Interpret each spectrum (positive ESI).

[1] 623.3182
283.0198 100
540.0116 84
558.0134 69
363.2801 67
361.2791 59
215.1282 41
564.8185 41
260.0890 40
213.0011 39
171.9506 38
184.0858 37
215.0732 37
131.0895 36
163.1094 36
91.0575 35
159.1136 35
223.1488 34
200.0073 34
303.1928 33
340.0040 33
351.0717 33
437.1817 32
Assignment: Ion formula probably C34H48NaO9+. This scan alone may not settle the call. Elutes at 393 s.

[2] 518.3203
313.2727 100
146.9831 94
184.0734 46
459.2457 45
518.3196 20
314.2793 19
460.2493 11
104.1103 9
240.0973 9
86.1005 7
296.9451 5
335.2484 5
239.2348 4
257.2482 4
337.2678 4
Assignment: Composition C24H50NNaO7P+; not identified further. This scan alone may not settle the call. Elutes at 397 s.

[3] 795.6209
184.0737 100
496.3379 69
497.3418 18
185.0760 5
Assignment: Ion formula probably C42H88N2O9P+. Elutes at 397 s.

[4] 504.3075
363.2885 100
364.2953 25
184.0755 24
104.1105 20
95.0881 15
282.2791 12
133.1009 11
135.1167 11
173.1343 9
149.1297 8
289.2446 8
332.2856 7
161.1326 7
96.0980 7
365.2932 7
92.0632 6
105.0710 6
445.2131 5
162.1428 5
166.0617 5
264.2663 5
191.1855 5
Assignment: Composition C25H47NO7P+; not identified further. Elutes at 398 s.

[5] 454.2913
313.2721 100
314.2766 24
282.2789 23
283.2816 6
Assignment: Composition C21H45NO7P+; not identified further. This scan alone may not settle the call. Elutes at 401 s.

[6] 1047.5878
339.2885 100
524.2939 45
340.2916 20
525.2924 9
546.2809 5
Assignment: Composition C48H93N2O18P2+; not identified further. This ion alone may not settle the call. Elutes at 401 s.

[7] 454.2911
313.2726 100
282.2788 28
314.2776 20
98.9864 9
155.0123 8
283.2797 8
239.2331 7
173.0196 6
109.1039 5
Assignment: Composition C21H45NO7P+; not identified further. This scan alone may not settle the call. Elutes at 402 s.

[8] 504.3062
339.2837 100
120.9698 62 C2H2O4P+
459.2437 27
228.9764 27
340.2958 26
363.2921 25 C23H39O3+
475.2137 23
164.0083 19
107.0888 19
460.2438 15
104.1083 15 C5H14NO+
361.2719 14
332.2875 12
365.3015 12
195.0025 12
121.1129 12
123.1182 11 C9H15+
250.8795 11
139.1080 10
339.3885 9
246.9894 9
165.1773 9
Assignment: Composition C25H47NO7P+; not identified further. Class: Glycerophospholipids. This scan alone may not settle the call. Confidence 0.94. Elutes at 404 s.

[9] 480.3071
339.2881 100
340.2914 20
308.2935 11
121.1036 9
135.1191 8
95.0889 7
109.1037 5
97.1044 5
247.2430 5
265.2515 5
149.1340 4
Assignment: Composition C23H47NO7P+; not identified further. This scan alone may not settle the call. Elutes at 405 s.

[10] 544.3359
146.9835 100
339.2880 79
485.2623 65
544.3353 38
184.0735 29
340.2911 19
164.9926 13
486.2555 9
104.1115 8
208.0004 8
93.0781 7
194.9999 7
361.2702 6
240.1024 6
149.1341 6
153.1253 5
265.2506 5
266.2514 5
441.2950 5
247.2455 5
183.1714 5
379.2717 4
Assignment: C26H52NNaO7P+; most likely C26H52NO7P as [M+Na]+. No structure assigned. Elutes at 410 s.

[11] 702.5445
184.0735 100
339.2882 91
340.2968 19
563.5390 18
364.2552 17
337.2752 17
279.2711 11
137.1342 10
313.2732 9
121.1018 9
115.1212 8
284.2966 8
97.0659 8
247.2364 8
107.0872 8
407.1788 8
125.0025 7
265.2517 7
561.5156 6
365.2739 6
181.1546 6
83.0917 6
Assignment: Composition C39H77NO7P+; not identified further. This scan alone may not settle the call. Elutes at 411 s.

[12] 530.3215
389.3029 100
195.0010 35
390.3034 34
339.2822 30
184.0733 16
91.0597 13
95.0907 12
449.2956 12
107.1023 11
104.1153 10
177.1673 9
498.3190 9
143.0868 9 C11H11+
228.9370 9
213.9518 9
437.1888 9
119.0856 8
173.0249 8
126.0568 8 C6H8NO2+
125.0916 8
146.9915 8
147.1086 8
Assignment: Ion formula probably C27H49NO7P+. Class: Glycerophospholipids. Confidence 0.58. Elutes at 411 s.

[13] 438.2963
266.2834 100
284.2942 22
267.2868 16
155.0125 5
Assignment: Composition C21H45NO6P+; not identified further. This ion alone may not settle the call. Elutes at 412 s.

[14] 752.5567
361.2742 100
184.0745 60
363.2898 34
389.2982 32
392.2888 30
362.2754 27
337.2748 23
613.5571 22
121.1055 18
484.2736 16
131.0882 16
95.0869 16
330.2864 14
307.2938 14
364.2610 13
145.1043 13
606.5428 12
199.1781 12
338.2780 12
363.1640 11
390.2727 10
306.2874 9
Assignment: Composition C43H79NO7P+; not identified further. Elutes at 415 s.

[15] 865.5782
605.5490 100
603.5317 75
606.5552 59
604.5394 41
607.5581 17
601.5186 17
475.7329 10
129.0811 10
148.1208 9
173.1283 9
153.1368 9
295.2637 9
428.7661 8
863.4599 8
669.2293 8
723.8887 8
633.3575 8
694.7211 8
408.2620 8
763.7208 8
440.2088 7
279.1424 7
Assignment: C45H86O13P+; most likely C45H85O13P as [M+H]+. No structure assigned. Class: Glycerophospholipids. Confidence 0.82. Elutes at 417 s.

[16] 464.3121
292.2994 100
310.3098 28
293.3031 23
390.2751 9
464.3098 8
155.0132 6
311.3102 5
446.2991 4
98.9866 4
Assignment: Composition C23H47NO6P+; not identified further. This scan alone may not settle the call. Elutes at 421 s.

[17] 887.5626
627.5316 100
628.5354 44
341.3035 29
629.5507 25
530.3478 17 C28H50O9+•
283.0178 16 C15H8O4P+
342.3102 14
631.5681 13
605.5431 7 C35H73O7+
395.3156 6
335.0706 6 C16H16O6P+
325.2976 6
628.9324 6
795.4991 6
267.2620 6
630.5505 6
887.5591 6
226.1733 5
626.5264 5
138.1327 5
507.2171 5
131.0864 5 C10H11+
Assignment: Probably PI 38:4, C47H83O13P, as [M+H]+. Confidence 0.75. Elutes at 421 s.

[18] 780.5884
184.0741 100
389.3105 23 C25H41O3+
337.2699 14
361.2707 14
386.2736 12 C24H36NO3+
363.2841 12
109.1085 11
185.0793 10
434.0179 10
385.2768 9
387.3185 9
416.3062 9
97.0724 9
464.3154 8
264.2665 8
638.5574 8
306.2704 8
116.0720 8 C5H10NO2+
488.2584 8
390.3135 8
252.1370 7
722.4959 7
Assignment: Ion formula probably C45H83NO7P+. Confidence 0.85. Elutes at 421 s.

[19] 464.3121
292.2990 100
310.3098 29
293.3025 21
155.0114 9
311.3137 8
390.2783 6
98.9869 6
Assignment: Composition C23H47NO6P+; not identified further. This scan alone may not settle the call. Elutes at 422 s.

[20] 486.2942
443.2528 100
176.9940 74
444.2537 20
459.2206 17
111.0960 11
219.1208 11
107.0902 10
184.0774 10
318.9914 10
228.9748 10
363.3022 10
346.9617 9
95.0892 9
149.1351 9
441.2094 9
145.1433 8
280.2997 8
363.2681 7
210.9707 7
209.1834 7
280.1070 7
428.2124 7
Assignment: Ion formula probably C23H46NNaO6P+. Elutes at 423 s.

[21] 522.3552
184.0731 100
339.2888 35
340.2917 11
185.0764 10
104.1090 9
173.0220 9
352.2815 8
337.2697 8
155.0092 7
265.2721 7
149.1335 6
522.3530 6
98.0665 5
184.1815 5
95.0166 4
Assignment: Composition C26H53NO7P+; not identified further. Elutes at 425 s.

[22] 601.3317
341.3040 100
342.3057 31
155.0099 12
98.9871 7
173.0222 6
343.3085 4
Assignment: Ion formula probably C27H54O12P+. This scan alone may not settle the call. Elutes at 426 s.

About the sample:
Organism: Homo sapiens
Acquired on: maXis
Method: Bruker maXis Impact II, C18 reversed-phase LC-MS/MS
Extract: ethyl acetate and methanol
Material: sputum
Clinical group: cystic fibrosis
Data set: Longitudinal CF Sputum Samples
Keywords: Cystic Fibrosis
MassIVE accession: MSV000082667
